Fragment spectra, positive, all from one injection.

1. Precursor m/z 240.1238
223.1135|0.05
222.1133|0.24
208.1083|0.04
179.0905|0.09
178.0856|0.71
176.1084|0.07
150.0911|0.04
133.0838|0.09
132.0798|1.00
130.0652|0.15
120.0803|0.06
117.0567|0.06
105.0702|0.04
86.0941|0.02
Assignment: [M+H]+ of C12H17NO4; best candidate, uncertain: CC(NC(Cc1ccccc1)C(=O)O)C(O)O. Confidence 0.50. tR 0.5 min.
Annotated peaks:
130.0652 = C9H8N+
132.0798 = C9H10N+
150.0911 = C9H12NO+
178.0856 = C10H12NO2+
222.1133 = C12H16NO3+
Ranked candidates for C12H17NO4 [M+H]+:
CC(NC(Cc1ccccc1)C(=O)O)C(O)O: 50%
2-(2,3-dihydroxypropylamino)-3-phenylpropanoic acid, O=C(O)C(Cc1ccccc1)NCC(O)CO: 10%
3-hydroxy-2-[(2-hydroxy-2-phenylethyl)amino]butanoic acid, CC(O)C(NCC(O)c1ccccc1)C(=O)O: 8%
something else: 32%

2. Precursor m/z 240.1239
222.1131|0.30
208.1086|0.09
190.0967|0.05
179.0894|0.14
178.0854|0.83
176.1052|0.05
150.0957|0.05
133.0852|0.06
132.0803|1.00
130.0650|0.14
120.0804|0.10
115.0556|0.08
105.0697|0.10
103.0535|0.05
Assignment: [M+H]+ of C12H17NO4; a weak lead is CC(NC(Cc1ccccc1)C(=O)O)C(O)O or something close to it. Confidence 0.67. tR 0.6 min.
Annotated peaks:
103.0535 = C8H7+
105.0697 = C8H9+
130.0650 = C9H8N+
132.0803 = C9H10N+
176.1052 = C11H14NO+
178.0854 = C10H12NO2+
222.1131 = C12H16NO3+
Ranked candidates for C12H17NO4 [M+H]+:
CC(NC(Cc1ccccc1)C(=O)O)C(O)O: 50%
2-(2,3-dihydroxypropylamino)-3-phenylpropanoic acid, O=C(O)C(Cc1ccccc1)NCC(O)CO: 10%
3-hydroxy-2-[(2-hydroxy-2-phenylethyl)amino]butanoic acid, CC(O)C(NCC(O)c1ccccc1)C(=O)O: 8%
something else: 32%

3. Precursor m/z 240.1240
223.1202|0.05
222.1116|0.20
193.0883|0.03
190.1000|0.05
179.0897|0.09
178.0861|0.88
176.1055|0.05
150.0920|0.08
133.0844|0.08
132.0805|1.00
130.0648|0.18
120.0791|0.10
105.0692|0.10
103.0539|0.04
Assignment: [M+H]+ of C12H17NO4; a weak lead is CC(NC(Cc1ccccc1)C(=O)O)C(O)O or something close to it. Likely class: Carboxylic acids and derivatives. Confidence 0.68. tR 0.6 min.
Annotated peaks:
103.0539 = C8H7+
105.0692 = C8H9+
130.0648 = C9H8N+
132.0805 = C9H10N+
150.0920 = C9H12NO+
176.1055 = C11H14NO+
178.0861 = C10H12NO2+
222.1116 = C12H16NO3+
Ranked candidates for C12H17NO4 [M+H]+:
CC(NC(Cc1ccccc1)C(=O)O)C(O)O: 50%
2-(2,3-dihydroxypropylamino)-3-phenylpropanoic acid, O=C(O)C(Cc1ccccc1)NCC(O)CO: 10%
3-hydroxy-2-[(2-hydroxy-2-phenylethyl)amino]butanoic acid, CC(O)C(NCC(O)c1ccccc1)C(=O)O: 8%
something else: 32%

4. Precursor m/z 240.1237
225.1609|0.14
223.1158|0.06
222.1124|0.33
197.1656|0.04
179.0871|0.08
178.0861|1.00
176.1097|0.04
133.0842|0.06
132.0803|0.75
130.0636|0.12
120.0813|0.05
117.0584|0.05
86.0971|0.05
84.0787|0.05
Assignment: [M+H]+ of C12H17NO4; best candidate, uncertain: CC(NC(Cc1ccccc1)C(=O)O)C(O)O. Confidence 0.50. tR 0.6 min.
Annotated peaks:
86.0971 = C5H12N+
130.0636 = C9H8N+
132.0803 = C9H10N+
178.0861 = C10H12NO2+
222.1124 = C12H16NO3+
Ranked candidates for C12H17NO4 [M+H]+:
CC(NC(Cc1ccccc1)C(=O)O)C(O)O: 50%
2-(2,3-dihydroxypropylamino)-3-phenylpropanoic acid, O=C(O)C(Cc1ccccc1)NCC(O)CO: 10%
3-hydroxy-2-[(2-hydroxy-2-phenylethyl)amino]butanoic acid, CC(O)C(NCC(O)c1ccccc1)C(=O)O: 8%
something else: 32%

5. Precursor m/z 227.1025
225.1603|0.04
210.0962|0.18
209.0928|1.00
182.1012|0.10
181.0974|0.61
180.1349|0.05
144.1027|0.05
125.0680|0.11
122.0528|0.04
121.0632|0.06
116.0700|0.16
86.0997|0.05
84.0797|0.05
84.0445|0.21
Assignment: [M+H]+ of C10H14N2O4; a weak lead is Cyclo(Pro-Glu), O=C(O)CCC1NC(=O)C2CCCN2C1=O or something close to it. Likely class: Carboxylic acids and derivatives. A better scan would help confirm this. Confidence 0.58. tR 0.6 min.
Annotated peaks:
84.0445 = C4H6NO+
84.0797 = C5H10N+
116.0700 = C5H10NO2+
121.0632 = C8H9O+
144.1027 = C7H14NO2+
181.0974 = C9H13N2O2+
209.0928 = C10H13N2O3+
Ranked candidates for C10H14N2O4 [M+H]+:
Cyclo(Pro-Glu), O=C(O)CCC1NC(=O)C2CCCN2C1=O: 58%
PyroGlu-Pro, O=C1CCC(C(=O)N2CCCC2C(=O)O)N1: 3%
something else: 39%

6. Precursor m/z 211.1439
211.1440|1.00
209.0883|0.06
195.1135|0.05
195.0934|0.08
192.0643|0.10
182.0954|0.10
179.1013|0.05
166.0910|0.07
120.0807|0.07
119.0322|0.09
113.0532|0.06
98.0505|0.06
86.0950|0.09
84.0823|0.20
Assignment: Likely formula C11H18N2O2 ([M+H]+, ion C11H19N2O2+). tR 0.6 min.

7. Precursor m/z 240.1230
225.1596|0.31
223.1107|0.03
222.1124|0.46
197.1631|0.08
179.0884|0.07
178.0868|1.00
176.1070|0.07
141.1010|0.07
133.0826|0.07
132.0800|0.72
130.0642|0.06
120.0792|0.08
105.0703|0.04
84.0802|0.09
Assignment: [M+H]+ of C12H17NO4; a weak lead is CC(NC(Cc1ccccc1)C(=O)O)C(O)O or something close to it. Likely class: Carboxylic acids and derivatives. Confidence 0.67. tR 0.6 min.
Annotated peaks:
84.0802 = C5H10N+
105.0703 = C8H9+
130.0642 = C9H8N+
132.0800 = C9H10N+
176.1070 = C11H14NO+
178.0868 = C10H12NO2+
222.1124 = C12H16NO3+
Ranked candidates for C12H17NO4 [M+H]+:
CC(NC(Cc1ccccc1)C(=O)O)C(O)O: 50%
2-(2,3-dihydroxypropylamino)-3-phenylpropanoic acid, O=C(O)C(Cc1ccccc1)NCC(O)CO: 10%
3-hydroxy-2-[(2-hydroxy-2-phenylethyl)amino]butanoic acid, CC(O)C(NCC(O)c1ccccc1)C(=O)O: 8%
something else: 32%

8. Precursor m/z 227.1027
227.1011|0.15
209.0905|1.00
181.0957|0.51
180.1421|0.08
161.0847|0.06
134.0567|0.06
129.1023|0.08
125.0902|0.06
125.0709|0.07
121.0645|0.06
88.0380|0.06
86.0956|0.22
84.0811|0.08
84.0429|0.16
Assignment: Likely Cyclo(Pro-Glu), O=C(O)CCC1NC(=O)C2CCCN2C1=O or a close isomer (C10H14N2O4, [M+H]+). Likely class: Carboxylic acids and derivatives. Confidence 0.71. tR 0.6 min.
Annotated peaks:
84.0429 = C4H6NO+
84.0811 = C5H10N+
86.0956 = C5H12N+
88.0380 = C3H6NO2+
121.0645 = C8H9O+
125.0709 = C6H9N2O+
129.1023 = C6H13N2O+
181.0957 = C9H13N2O2+
209.0905 = C10H13N2O3+
227.1011 = C10H15N2O4+ precursor
Ranked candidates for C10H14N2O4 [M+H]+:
Cyclo(Pro-Glu), O=C(O)CCC1NC(=O)C2CCCN2C1=O: 71%
something else: 29%

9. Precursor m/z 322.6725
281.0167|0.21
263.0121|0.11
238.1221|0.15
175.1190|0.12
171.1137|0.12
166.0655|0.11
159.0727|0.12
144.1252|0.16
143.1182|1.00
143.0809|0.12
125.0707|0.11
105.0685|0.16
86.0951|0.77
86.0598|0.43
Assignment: Small ions: 86.0951 C5H12N+, 86.0598 C4H8NO+. Formula: undetermined. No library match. tR 0.6 min.

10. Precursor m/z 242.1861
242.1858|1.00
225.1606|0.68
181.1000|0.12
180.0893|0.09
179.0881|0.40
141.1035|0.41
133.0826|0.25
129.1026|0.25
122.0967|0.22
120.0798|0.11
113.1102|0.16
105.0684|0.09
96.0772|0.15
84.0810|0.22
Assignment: Tentative composition C12H24N3O2+. tR 0.6 min.

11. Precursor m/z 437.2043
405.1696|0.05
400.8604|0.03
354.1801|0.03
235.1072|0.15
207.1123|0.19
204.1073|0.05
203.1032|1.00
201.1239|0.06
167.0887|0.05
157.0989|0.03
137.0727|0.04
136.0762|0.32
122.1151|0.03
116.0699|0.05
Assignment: Likely formula C20H28N4O7 ([M+H]+, ion C20H29N4O7+). Confidence 0.89. tR 0.6 min.
Annotated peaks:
116.0699 = C5H10NO2+
136.0762 = C8H10NO+
201.1239 = C9H17N2O3+
203.1032 = C8H15N2O4+
207.1123 = C11H15N2O2+
235.1072 = C12H15N2O3+
Ranked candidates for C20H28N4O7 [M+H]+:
CC(N)C(=O)NC(Cc1ccc(O)cc1)C(=O)N1CCCC1C(=O)NC(CO)C(=O)O (in silico): 21%
something else: 79%

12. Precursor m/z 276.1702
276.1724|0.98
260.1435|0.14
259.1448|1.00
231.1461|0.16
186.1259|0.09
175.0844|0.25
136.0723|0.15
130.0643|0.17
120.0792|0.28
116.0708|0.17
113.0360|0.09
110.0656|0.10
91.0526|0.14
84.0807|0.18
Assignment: Tentative formulas, best first: C15H22N3O2+ (55% of fragment height). If right, neutral C15H21N3O2, [M+H]+. Assuming C15H22N3O2+: assigned ions: 259.1448 C15H19N2O2+, 186.1259 C13H16N+, 130.0643 C9H8N+, 116.0708 C5H10NO2+, 84.0807 C5H10N+. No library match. tR 0.7 min.

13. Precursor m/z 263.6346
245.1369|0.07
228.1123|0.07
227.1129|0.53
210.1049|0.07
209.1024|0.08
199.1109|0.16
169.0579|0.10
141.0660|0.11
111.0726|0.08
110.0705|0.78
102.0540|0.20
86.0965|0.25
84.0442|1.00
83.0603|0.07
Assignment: Formula: undetermined. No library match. tR 0.7 min.

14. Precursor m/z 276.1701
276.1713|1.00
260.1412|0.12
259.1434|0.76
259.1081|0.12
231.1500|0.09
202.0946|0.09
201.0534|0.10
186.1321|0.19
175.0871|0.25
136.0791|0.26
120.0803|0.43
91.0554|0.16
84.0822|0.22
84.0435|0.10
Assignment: Tentative composition C15H22N3O2+. Confidence 0.84. tR 0.7 min.
Annotated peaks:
84.0435 = C4H6NO+
175.0871 = C10H11N2O+
231.1500 = C14H19N2O+
259.1434 = C15H19N2O2+
276.1713 = C15H22N3O2+ precursor

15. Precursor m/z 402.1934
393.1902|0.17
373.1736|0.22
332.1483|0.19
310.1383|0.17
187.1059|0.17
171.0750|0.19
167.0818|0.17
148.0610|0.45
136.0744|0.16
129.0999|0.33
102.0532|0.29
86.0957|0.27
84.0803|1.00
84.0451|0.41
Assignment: Small ions: 86.0957 C5H12N+, 84.0803 C5H10N+, 84.0451 C4H6NO+. Formula: undetermined. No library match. tR 0.7 min.

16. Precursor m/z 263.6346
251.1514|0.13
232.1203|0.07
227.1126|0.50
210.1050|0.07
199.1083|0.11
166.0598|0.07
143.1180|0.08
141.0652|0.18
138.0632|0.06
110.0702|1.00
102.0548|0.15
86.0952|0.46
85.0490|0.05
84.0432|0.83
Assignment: Formula: undetermined. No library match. tR 0.7 min.

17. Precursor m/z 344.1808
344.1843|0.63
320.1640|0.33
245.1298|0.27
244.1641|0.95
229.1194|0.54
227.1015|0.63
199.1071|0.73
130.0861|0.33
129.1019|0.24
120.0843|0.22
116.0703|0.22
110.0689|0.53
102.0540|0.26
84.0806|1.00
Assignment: Small ions: 116.0703 C5H10NO2+, 102.0540 C4H8NO2+, 84.0806 C5H10N+. Tentative formulas, best first: C15H26N3O6+ (69% of fragment height). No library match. tR 0.7 min.

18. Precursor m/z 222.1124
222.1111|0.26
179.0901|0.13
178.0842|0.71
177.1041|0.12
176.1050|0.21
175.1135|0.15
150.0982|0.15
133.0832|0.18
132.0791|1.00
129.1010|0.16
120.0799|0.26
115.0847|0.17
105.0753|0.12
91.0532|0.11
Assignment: Composition C12H16NO3+; not identified further. A better scan would help confirm this. Some main peaks are unassigned, so the spectrum may be mixed. tR 0.7 min.

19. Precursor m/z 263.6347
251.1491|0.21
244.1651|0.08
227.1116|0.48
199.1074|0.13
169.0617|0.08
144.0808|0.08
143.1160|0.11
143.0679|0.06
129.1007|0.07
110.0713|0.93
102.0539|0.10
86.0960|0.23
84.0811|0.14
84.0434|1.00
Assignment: Formula: undetermined. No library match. tR 0.7 min.

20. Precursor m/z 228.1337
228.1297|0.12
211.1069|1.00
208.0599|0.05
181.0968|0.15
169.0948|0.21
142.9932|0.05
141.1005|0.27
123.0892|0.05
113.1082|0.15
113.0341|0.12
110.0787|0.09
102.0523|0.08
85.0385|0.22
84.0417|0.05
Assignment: Likely formula C10H17N3O3 ([M+H]+, ion C10H18N3O3+). A better scan would help confirm this. Confidence 0.89. tR 0.7 min.
Annotated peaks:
85.0385 = C3H5N2O+
113.0341 = C4H5N2O2+
113.1082 = C6H13N2+
181.0968 = C9H13N2O2+
211.1069 = C10H15N2O3+
Ranked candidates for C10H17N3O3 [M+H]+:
CC(C)CC1NC(=O)C(CC(N)=O)NC1=O: 27%
Cordycedipeptide A, CCC(C)C1NC(=O)C(CC(N)=O)NC1=O: 11%
something else: 62%

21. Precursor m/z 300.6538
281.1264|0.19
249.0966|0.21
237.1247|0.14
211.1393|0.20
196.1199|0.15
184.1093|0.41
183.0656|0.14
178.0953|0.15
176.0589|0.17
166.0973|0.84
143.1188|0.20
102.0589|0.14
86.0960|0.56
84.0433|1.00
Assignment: Small ions: 86.0960 C5H12N+. Formula: undetermined. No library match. tR 0.7 min.

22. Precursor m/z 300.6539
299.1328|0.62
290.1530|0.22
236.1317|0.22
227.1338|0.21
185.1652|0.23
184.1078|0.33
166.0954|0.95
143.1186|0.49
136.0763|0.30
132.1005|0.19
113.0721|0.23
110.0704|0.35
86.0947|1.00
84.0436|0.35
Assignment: Small ions: 84.0436 C4H6NO+. Formula: undetermined. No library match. tR 0.7 min.

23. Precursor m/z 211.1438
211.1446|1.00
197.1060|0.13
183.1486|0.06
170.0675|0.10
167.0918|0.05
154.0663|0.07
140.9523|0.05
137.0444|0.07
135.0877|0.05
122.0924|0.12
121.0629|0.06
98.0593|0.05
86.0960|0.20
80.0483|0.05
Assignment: Likely formula C11H18N2O2 ([M+H]+, ion C11H19N2O2+). tR 0.8 min.

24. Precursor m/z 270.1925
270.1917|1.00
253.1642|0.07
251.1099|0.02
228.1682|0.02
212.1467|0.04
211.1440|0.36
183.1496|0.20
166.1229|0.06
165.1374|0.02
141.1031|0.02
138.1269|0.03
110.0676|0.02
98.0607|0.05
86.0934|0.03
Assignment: [M+H]+ of C12H23N5O2; a weak lead is cyclo(L-Leu-Arg), CC(C)CC1NC(=O)C(CCCNC(=N)N)NC1=O or something close to it. Confidence 0.51. tR 0.8 min.
Annotated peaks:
98.0607 = C5H8NO+
138.1269 = C9H16N+
141.1031 = C7H13N2O+
165.1374 = C10H17N2+
166.1229 = C10H16NO+
183.1496 = C10H19N2O+
211.1440 = C11H19N2O2+
253.1642 = C12H21N4O2+
270.1917 = C12H24N5O2+ precursor
Ranked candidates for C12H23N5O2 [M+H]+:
cyclo(L-Leu-Arg), CC(C)CC1NC(=O)C(CCCNC(=N)N)NC1=O: 44%
CCC(C)C1NC(=O)C(CCCNC(=N)N)NC1=O (in silico): 7%
something else: 49%

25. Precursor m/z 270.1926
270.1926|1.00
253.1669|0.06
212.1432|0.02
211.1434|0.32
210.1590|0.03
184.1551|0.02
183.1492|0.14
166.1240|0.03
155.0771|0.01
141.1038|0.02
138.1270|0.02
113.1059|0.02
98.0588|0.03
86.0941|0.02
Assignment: [M+H]+ of C12H23N5O2; a weak lead is cyclo(L-Leu-Arg), CC(C)CC1NC(=O)C(CCCNC(=N)N)NC1=O or something close to it. Likely class: Carboxylic acids and derivatives. Confidence 0.50. tR 0.8 min.
Annotated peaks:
98.0588 = C5H8NO+
113.1059 = C6H13N2+
138.1270 = C9H16N+
183.1492 = C10H19N2O+
210.1590 = C11H20N3O+
211.1434 = C11H19N2O2+
253.1669 = C12H21N4O2+
270.1926 = C12H24N5O2+ precursor
Ranked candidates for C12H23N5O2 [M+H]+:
cyclo(L-Leu-Arg), CC(C)CC1NC(=O)C(CCCNC(=N)N)NC1=O: 36%
CCC(C)C1NC(=O)C(CCCNC(=N)N)NC1=O (in silico): 8%
something else: 56%

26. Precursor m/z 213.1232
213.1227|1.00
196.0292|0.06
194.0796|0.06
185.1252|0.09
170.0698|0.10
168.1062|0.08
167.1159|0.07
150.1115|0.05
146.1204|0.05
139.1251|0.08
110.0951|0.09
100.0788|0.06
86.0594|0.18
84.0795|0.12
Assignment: Likely formula C10H16N2O3 ([M+H]+, ion C10H17N2O3+). tR 0.8 min.

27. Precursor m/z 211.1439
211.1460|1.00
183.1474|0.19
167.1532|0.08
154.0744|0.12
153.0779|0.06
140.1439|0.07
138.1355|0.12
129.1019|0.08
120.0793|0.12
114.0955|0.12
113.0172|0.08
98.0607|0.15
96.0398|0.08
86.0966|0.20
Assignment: Mass differences fit CO to 183.1474, CO2 to 167.1532. Small ions: 140.1439 C9H18N+, 98.0607 C5H8NO+, 86.0966 C5H12N+. Tentative formulas, best first: C11H19N2O2+ (63% of fragment height). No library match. tR 0.8 min.

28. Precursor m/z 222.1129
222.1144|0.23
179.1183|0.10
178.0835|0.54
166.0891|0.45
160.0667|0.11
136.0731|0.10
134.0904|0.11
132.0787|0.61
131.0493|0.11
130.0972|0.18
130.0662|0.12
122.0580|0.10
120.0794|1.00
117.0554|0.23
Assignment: Likely formula C12H15NO3 ([M+H]+, ion C12H16NO3+). Confidence 0.82. tR 0.8 min.
Annotated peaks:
117.0554 = C5H9O3+
131.0493 = C9H7O+
222.1144 = C12H16NO3+ precursor

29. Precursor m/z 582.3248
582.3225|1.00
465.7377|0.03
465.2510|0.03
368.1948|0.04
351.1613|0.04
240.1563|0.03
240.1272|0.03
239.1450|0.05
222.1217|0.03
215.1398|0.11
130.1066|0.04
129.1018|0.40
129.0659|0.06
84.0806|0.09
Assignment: Likely formula C26H43N7O8 ([M+H]+, ion C26H44N7O8+). A better scan would help confirm this. Confidence 0.77. tR 0.8 min.
Annotated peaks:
84.0806 = C5H10N+
129.0659 = C5H9N2O2+
129.1018 = C6H13N2O+
215.1398 = C10H19N2O3+
239.1450 = C6H19N6O4+
351.1613 = C11H23N6O7+
582.3225 = C26H44N7O8+ precursor
Ranked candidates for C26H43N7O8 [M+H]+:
CC(C)C(NC(=O)C1CCCN1C(=O)C(CCCCN)NC(=O)C(CCC(N)=O)NC(=O)C1CCC(=O)N1)C(=O)O (in silico): 15%
something else: 85%

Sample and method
Species named by the depositors: Homo sapiens
Instrument: maXis
Material: culture supernatant
Strain: Escherichia coli MS 115-1
Medium: reinforced clostridial medium
Extract: SPE, 100% methanol elution
Setting: aerobic
Method: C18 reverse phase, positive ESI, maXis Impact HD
Project: HMP cultures full set
